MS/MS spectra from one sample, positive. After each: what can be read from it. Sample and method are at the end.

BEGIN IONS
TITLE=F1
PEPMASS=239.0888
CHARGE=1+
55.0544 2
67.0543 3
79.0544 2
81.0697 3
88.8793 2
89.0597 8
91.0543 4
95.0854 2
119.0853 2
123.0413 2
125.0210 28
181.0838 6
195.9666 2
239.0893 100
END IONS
Likely formula C10H16O5 ([M+Na]+, ion C10H16NaO5+). Confidence 0.82. RT 4.0 min. Energy setting: 60.
Fragment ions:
55.0544 C4H7+
67.0543 C5H7+
79.0544 C6H7+
81.0697 C6H9+
89.0597 C4H9O2+
91.0543 C7H7+
95.0854 C7H11+
119.0853 C9H11+
123.0413 C5H8NaO2+
125.0210 C4H6NaO3+
181.0838 C8H14NaO3+ loss of C2H2O2
239.0893 precursor

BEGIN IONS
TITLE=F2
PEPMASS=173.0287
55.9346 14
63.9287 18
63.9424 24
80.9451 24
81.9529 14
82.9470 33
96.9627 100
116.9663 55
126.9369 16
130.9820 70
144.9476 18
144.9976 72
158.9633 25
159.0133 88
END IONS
Likely inorganic or metal-containing ion. Confidence 0.80. The spectrum may be mixed. RT 4.1 min. Energy setting: 60.

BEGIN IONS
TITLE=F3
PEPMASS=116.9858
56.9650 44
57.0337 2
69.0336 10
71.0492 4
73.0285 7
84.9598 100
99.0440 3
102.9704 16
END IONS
Likely inorganic or metal-containing ion. Confidence 0.80. RT 4.0 min. Energy setting: 60.

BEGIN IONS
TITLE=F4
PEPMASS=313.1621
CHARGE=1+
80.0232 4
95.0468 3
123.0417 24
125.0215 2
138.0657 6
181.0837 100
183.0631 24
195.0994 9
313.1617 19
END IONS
Likely formula C14H26O6 ([M+Na]+, ion C14H26NaO6+). Confidence 0.88. RT 4.0 min. Energy setting: 60.
Fragment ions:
123.0417 C5H8NaO2+
181.0837 C8H14NaO3+
183.0631 C7H12NaO4+
195.0994 C9H16NaO3+
313.1617 precursor

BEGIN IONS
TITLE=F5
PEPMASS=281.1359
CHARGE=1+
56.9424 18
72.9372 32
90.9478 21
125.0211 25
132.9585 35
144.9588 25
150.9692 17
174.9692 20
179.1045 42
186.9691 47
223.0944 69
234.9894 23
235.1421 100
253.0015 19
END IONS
No annotation. The spectrum may be mixed. RT 4.0 min. Energy setting: 60.

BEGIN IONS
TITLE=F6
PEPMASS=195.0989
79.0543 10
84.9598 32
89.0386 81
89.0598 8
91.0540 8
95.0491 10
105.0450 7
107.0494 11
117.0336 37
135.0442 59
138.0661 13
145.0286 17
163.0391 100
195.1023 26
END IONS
Ion formula probably C11H15O3+. Confidence 0.83. The spectrum may be mixed. RT 4.1 min. Energy setting: 60.
Fragment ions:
79.0543 C6H7+
89.0386 C7H5+
91.0540 C7H7+
95.0491 C6H7O+
107.0494 C7H7O+ loss of C4H8O2
117.0336 C8H5O+ loss of C3H10O2
135.0442 C8H7O2+ loss of C3H8O
195.1023 precursor

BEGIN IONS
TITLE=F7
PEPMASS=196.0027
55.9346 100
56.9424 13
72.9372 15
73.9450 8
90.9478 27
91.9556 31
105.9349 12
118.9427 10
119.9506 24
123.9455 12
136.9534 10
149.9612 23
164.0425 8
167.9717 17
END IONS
Likely inorganic or metal-containing ion. Confidence 0.80. RT 4.0 min. Energy setting: 60.

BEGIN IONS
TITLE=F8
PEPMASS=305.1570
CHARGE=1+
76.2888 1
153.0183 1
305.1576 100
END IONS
Ion formula C12H26NaO7+; adduct and structure open. Another ion of the same compound would help confirm this. RT 4.0 min. Energy setting: 60.

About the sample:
Organism: Cormus domestica
Acquired on: Thermo Q Exactive Orbitrap
Material: fruit
Extract: ethanol:water 4:1
Time: T3 (ripening stage 3)
Method: positive mode, data-dependent top5 MS2
This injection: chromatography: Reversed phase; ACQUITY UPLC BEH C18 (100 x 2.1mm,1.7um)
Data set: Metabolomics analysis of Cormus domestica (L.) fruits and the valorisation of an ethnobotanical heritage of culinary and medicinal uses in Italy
